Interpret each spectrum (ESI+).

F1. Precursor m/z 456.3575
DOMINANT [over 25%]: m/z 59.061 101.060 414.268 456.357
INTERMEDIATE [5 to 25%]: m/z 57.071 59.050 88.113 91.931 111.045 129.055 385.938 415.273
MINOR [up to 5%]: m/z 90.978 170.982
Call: Small ions: 88.113 C5H14N+, 59.061 C2H7N2+, 59.050 C3H7O+, 57.071 C4H9+. Retention time: 533 s.

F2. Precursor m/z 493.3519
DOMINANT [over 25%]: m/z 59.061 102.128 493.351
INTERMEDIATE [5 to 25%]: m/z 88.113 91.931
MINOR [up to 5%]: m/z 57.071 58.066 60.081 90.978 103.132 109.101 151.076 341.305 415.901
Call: The ion is C27H50NaO6+. This scan alone may not settle the call. Some main peaks are unassigned, so the spectrum may be mixed. Retention time: 533 s.

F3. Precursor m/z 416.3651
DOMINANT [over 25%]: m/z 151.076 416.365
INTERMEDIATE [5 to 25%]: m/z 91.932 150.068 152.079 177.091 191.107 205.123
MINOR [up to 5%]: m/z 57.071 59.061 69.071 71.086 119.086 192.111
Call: Ranked ion formulas (unconfirmed): C26H46N3O+ 0.12. Retention time: 530 s.

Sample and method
Sample origin: Homo sapiens
Acquired on: Q-Exactive
Study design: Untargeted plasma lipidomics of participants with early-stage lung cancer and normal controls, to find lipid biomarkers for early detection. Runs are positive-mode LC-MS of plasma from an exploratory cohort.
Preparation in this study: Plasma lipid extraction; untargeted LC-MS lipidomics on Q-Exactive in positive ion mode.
Method: positive mode LC-MS, Q-Exactive
Clinical group: normal control
Material: plasma
Study: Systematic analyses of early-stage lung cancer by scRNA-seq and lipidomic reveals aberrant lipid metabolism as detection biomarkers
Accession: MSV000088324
